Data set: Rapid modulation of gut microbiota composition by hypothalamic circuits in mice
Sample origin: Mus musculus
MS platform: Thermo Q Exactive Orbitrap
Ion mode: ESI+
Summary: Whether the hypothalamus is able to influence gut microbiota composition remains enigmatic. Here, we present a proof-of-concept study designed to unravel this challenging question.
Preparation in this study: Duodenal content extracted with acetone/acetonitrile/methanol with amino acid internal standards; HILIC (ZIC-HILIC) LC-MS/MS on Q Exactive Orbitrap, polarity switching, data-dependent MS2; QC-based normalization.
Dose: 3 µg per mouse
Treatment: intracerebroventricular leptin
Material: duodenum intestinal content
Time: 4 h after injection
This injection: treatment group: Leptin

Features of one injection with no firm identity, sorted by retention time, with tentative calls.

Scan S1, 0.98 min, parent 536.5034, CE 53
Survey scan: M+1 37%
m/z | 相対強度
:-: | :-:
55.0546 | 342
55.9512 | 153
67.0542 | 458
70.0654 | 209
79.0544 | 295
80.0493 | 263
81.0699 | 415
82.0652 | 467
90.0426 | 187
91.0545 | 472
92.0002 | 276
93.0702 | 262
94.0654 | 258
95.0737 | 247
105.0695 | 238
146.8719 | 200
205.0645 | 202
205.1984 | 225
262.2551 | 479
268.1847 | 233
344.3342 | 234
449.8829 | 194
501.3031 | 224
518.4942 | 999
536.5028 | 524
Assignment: Tentative composition C34H66NO3+.
Peak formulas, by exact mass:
- 536.5028: precursor
- 518.4942: C34H64NO2+
- 105.0695: C8H9+
- 94.0654: C6H8N+
- 93.0702: C7H9+
- 91.0545: C7H7+
- 82.0652: C5H8N+
- 81.0699: C6H9+
- 80.0493: C5H6N+
- 79.0544: C6H7+
- 70.0654: C4H8N+
- 67.0542: C5H7+
- 55.0546: C4H7+

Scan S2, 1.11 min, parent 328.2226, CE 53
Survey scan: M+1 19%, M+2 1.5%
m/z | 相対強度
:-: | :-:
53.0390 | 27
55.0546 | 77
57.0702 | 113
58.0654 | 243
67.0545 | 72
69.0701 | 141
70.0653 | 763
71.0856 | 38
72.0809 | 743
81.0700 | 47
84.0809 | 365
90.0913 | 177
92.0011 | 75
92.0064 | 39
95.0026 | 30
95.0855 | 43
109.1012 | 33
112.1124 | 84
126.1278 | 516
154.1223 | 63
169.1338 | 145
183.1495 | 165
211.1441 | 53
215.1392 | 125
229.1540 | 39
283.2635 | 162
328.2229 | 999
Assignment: Tentative composition C16H30N3O4+. This spectrum alone may not be enough to confirm it.
Peak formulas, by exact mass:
- 328.2229: precursor
- 229.1540: C11H21N2O3+
- 215.1392: C10H19N2O3+
- 211.1441: C11H19N2O2+
- 183.1495: C10H19N2O+
- 169.1338: C9H17N2O+
- 154.1223: C9H16NO+
- 126.1278: C8H16N+
- 112.1124: C7H14N+
- 109.1012: C8H13+
- 95.0855: C7H11+
- 90.0913: C4H12NO+
- 84.0809: C5H10N+
- 81.0700: C6H9+
- 72.0809: C4H10N+
- 71.0856: C5H11+
- 70.0653: C4H8N+
- 69.0701: C5H9+
- 67.0545: C5H7+
- 58.0654: C3H8N+
- 57.0702: C4H9+
- 55.0546: C4H7+

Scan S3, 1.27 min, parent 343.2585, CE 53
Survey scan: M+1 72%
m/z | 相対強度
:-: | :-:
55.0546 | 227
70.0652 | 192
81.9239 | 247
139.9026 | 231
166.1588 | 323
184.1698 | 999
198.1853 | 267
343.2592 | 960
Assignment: Fragments with one fitting formula: 166.1588 C11H20N+, 70.0652 C4H8N+, 55.0546 C4H7+. Commonly read as 70.0652 (proline immonium), though other structures fit.

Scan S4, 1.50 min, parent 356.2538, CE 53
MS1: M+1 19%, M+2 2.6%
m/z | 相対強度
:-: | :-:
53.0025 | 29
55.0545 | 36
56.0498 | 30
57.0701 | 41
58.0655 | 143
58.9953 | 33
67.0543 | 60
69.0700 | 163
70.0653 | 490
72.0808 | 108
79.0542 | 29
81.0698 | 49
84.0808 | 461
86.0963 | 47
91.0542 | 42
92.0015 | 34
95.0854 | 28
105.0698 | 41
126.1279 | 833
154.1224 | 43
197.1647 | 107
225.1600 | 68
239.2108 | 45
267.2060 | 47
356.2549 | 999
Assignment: Fragments with one fitting formula: 154.1224 C9H16NO+, 126.1279 C8H16N+, 91.0542 C7H7+, 86.0963 C5H12N+, 84.0808 C5H10N+, 81.0698 C6H9+, 72.0808 C4H10N+, 70.0653 C4H8N+, 69.0700 C5H9+, 67.0543 C5H7+, 58.0655 C3H8N+. Commonly read as 84.0808 (lysine or pipecolate immonium), 70.0653 (proline immonium), though other structures fit. Formula candidates: C18H34N3O4+ (88% of fragment height).

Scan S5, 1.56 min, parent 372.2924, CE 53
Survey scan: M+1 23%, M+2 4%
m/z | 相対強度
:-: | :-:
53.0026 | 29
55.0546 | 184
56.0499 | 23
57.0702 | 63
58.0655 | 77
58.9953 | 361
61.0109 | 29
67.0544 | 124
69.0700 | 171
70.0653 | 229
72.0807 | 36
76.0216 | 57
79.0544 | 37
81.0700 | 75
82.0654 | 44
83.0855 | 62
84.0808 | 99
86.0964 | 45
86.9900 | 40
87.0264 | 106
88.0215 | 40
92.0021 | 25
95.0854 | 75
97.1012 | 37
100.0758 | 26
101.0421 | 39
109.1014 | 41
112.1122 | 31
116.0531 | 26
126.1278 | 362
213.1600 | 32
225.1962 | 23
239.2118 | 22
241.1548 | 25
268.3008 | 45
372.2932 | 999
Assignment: Formula candidates: C21H42NO2S+ (100% of fragment height). The first would be C21H41NO2S as [M+H]+. Assuming C21H42NO2S+: fragment formulas: 268.3008 C18H38N+, 126.1278 C8H16N+, 116.0531 C5H10NS+, 112.1122 C7H14N+, 109.1014 C8H13+, 101.0421 C5H9S+, 100.0758 C5H10NO+, 97.1012 C7H13+, 95.0854 C7H11+, 88.0215 C3H6NS+, 87.0264 C4H7S+, 86.9900 C3H3OS+, 86.0964 C5H12N+, 84.0808 C5H10N+, 83.0855 C6H11+, 82.0654 C5H8N+, 81.0700 C6H9+, 79.0544 C6H7+, 76.0216 C2H6NS+, 72.0807 C4H10N+, 70.0653 C4H8N+, 69.0700 C5H9+, 67.0544 C5H7+, 61.0109 C2H5S+, 58.9953 C2H3S+, 58.0655 C3H8N+, 57.0702 C4H9+, 56.0499 C3H6N+, 55.0546 C4H7+, 53.0026 C3HO+.

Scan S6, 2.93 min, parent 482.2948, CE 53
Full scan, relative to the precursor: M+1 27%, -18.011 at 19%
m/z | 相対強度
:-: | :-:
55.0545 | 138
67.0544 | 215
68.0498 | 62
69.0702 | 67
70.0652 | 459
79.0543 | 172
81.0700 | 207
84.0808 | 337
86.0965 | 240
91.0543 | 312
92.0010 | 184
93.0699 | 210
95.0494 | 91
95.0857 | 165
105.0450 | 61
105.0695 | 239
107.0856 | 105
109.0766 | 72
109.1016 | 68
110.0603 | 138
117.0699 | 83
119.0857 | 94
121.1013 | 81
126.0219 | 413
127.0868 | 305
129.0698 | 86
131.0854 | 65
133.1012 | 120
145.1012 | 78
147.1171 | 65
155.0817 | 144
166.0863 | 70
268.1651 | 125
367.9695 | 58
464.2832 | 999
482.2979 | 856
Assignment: Fragments with one fitting formula: 166.0863 C9H12NO2+, 155.0817 C7H11N2O2+, 147.1171 C11H15+, 145.1012 C11H13+, 133.1012 C10H13+, 131.0854 C10H11+, 129.0698 C10H9+, 127.0868 C6H11N2O+, 121.1013 C9H13+, 119.0857 C9H11+, 117.0699 C9H9+, 110.0603 C6H8NO+, 109.1016 C8H13+, 109.0766 C6H9N2+, 107.0856 C8H11+, 105.0450 C6H5N2+, 95.0857 C7H11+, 95.0494 C6H7O+, 93.0699 C7H9+, 91.0543 C7H7+, 86.0965 C5H12N+, 84.0808 C5H10N+, 81.0700 C6H9+, 79.0543 C6H7+, 70.0652 C4H8N+, 69.0702 C5H9+, 68.0498 C4H6N+, 67.0544 C5H7+, 55.0545 C4H7+. Commonly read as 91.0543 (benzyl or tropylium), 86.0965 (leucine or isoleucine immonium), 84.0808 (lysine or pipecolate immonium), though other structures fit. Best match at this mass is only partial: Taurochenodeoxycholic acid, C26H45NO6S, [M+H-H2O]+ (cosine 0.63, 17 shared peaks). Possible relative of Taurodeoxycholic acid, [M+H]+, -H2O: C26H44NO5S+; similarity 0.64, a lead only.

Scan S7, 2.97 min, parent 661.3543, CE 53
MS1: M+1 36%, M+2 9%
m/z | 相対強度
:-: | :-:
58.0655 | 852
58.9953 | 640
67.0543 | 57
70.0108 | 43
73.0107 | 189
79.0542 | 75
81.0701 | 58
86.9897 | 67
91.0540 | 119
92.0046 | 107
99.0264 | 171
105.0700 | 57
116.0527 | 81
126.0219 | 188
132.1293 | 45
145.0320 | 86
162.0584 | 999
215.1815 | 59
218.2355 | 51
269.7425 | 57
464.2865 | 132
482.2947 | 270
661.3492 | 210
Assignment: Fragments with one fitting formula: 105.0700 C8H9+, 91.0540 C7H7+, 81.0701 C6H9+, 79.0542 C6H7+, 67.0543 C5H7+, 58.0655 C3H8N+.

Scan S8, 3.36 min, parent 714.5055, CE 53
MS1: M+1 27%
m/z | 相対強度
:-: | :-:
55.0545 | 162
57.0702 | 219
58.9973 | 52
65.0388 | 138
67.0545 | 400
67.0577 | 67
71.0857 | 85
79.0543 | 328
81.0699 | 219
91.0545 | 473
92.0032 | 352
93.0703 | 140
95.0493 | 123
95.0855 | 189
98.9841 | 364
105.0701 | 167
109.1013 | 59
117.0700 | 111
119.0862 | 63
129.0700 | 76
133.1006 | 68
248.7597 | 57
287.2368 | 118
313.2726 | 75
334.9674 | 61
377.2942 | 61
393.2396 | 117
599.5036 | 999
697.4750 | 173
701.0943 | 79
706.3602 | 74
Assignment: Formula candidates: C39H73NO8P+ (86% of fragment height). The first would be C39H72NO8P as [M+H]+. Assuming C39H73NO8P+: assigned ions: 393.2396 C19H38O6P+, 287.2368 C20H31O+, 133.1006 C10H13+, 129.0700 C10H9+, 119.0862 C9H11+, 117.0700 C9H9+, 109.1013 C8H13+, 105.0701 C8H9+, 98.9841 H4O4P+, 95.0855 C7H11+, 95.0493 C6H7O+, 93.0703 C7H9+, 91.0545 C7H7+, 81.0699 C6H9+, 79.0543 C6H7+, 71.0857 C5H11+, 67.0545 C5H7+, 65.0388 C5H5+, 57.0702 C4H9+, 55.0545 C4H7+.

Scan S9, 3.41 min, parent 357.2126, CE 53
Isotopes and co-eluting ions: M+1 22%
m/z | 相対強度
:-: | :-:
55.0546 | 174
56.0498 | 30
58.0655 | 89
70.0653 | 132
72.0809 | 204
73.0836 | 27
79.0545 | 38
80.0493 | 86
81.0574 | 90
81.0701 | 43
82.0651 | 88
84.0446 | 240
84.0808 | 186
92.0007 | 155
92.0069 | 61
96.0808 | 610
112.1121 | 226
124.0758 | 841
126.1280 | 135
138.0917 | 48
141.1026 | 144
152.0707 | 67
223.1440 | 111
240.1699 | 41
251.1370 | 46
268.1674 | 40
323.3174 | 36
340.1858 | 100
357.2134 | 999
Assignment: Neutral losses: NH3 to 340.1858. Formula candidates: C16H29N4O5+ (93% of fragment height). The first would be C16H28N4O5 as [M+H]+. Assuming C16H29N4O5+: fragments: 223.1440 C12H19N2O2+, 152.0707 C8H10NO2+, 141.1026 C7H13N2O+, 138.0917 C8H12NO+, 126.1280 C8H16N+, 124.0758 C7H10NO+, 112.1121 C7H14N+, 96.0808 C6H10N+, 84.0808 C5H10N+, 84.0446 C4H6NO+, 82.0651 C5H8N+, 81.0701 C6H9+, 80.0493 C5H6N+, 79.0545 C6H7+, 72.0809 C4H10N+, 70.0653 C4H8N+, 58.0655 C3H8N+, 55.0546 C4H7+.

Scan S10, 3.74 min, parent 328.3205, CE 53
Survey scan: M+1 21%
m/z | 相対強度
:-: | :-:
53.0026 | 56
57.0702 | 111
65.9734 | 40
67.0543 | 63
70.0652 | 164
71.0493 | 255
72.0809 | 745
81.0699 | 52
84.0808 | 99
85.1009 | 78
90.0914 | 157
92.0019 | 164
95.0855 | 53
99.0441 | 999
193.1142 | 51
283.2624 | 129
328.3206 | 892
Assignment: Tentative composition C20H42NO2+. This spectrum alone may not be enough to confirm it.
Peak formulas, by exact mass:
- 328.3206: precursor
- 99.0441: C5H7O2+
- 95.0855: C7H11+
- 90.0914: C4H12NO+
- 85.1009: C6H13+
- 84.0808: C5H10N+
- 81.0699: C6H9+
- 72.0809: C4H10N+
- 71.0493: C4H7O+
- 70.0652: C4H8N+
- 67.0543: C5H7+
- 57.0702: C4H9+
- 53.0026: C3HO+
Structure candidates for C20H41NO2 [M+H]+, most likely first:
- 1-(dimethylamino)ethyl hexadecanoate, CCCCCCCCCCCCCCCC(=O)OC(C)N(C)C (0.13)
- 2-(dimethylamino)ethyl hexadecanoate, CCCCCCCCCCCCCCCC(=O)OCCN(C)C (0.10)
- other (0.77)

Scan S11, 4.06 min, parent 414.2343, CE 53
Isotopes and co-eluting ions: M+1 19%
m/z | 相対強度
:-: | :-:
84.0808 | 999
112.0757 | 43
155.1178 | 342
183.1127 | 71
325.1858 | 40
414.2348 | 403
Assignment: Tentative composition C18H32N5O6+. This spectrum alone may not be enough to confirm it.
Peak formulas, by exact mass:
- 414.2348: precursor
- 183.1127: C9H15N2O2+
- 155.1178: C8H15N2O+
- 112.0757: C6H10NO+
- 84.0808: C5H10N+

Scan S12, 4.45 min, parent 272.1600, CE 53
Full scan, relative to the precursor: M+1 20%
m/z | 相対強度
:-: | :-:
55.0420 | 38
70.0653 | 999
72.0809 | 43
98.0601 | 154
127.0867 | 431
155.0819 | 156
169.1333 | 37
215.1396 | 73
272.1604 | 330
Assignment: [M+H]+ of C12H21N3O4; a weak lead is Gly-Pro-Val, CC(C)C(NC(=O)C1CCCN1C(=O)CN)C(=O)O or something close to it.
Peak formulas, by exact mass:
- 272.1604: precursor
- 215.1396: C10H19N2O3+
- 155.0819: C7H11N2O2+
- 127.0867: C6H11N2O+
- 98.0601: C5H8NO+
- 72.0809: C4H10N+
- 70.0653: C4H8N+
Structure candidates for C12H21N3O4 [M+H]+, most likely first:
- Gly-Pro-Val, CC(C)C(NC(=O)C1CCCN1C(=O)CN)C(=O)O (0.66)
- other (0.34)

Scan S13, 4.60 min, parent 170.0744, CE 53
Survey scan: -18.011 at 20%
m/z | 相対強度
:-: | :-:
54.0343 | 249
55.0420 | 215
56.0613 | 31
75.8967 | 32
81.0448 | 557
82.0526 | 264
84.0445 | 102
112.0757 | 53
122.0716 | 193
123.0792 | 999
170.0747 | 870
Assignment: [M+H]+ of C7H11N3S; best candidate, uncertain: 2-methyl-5-(methylsulfanylmethyl)pyrimidin-4-amine, CSCc1cnc(C)nc1N.
Peak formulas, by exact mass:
- 170.0747: precursor
- 123.0792: C6H9N3+•
- 122.0716: C6H8N3+
- 81.0448: C4H5N2+
- 54.0343: C3H4N+
Structure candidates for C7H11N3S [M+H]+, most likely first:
- 2-methyl-5-(methylsulfanylmethyl)pyrimidin-4-amine, CSCc1cnc(C)nc1N (0.53)
- 6-methyl-2-(methylsulfanylmethyl)pyrimidin-4-amine, CSCc1nc(C)cc(N)n1 (0.06)
- other (0.41)

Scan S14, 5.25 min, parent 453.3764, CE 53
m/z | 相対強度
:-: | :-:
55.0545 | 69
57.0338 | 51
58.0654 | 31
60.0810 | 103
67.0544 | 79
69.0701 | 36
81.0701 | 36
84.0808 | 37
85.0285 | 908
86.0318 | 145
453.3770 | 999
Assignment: Composition C27H50NO4+; not identified further. Likely class: Fatty Acyls. What was isolated is the M+1 isotope of that ion.

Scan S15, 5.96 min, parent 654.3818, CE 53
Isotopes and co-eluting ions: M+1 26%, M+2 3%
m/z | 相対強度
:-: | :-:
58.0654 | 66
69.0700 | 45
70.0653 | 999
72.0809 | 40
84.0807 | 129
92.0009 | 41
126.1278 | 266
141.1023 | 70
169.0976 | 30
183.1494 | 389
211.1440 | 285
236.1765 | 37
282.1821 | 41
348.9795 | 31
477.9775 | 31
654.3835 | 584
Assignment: Fragments with one fitting formula: 141.1023 C7H13N2O+, 126.1278 C8H16N+, 84.0807 C5H10N+, 70.0653 C4H8N+, 58.0654 C3H8N+. Commonly read as 70.0653 (proline immonium), though other structures fit.

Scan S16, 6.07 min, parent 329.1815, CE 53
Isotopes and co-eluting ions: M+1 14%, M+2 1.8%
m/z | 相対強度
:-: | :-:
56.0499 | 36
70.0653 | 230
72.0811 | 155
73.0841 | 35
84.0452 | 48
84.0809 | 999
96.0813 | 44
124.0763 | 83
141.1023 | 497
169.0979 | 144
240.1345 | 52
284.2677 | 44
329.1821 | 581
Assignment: Formula candidates: C14H25N4O5+ (71% of fragment height). The first would be C14H24N4O5 as [M+H]+. Assuming C14H25N4O5+: main product ions: 240.1345 C11H18N3O3+, 169.0979 C8H13N2O2+, 141.1023 C7H13N2O+, 124.0763 C7H10NO+, 96.0813 C6H10N+, 84.0809 C5H10N+, 84.0452 C4H6NO+, 72.0811 C4H10N+, 70.0653 C4H8N+.
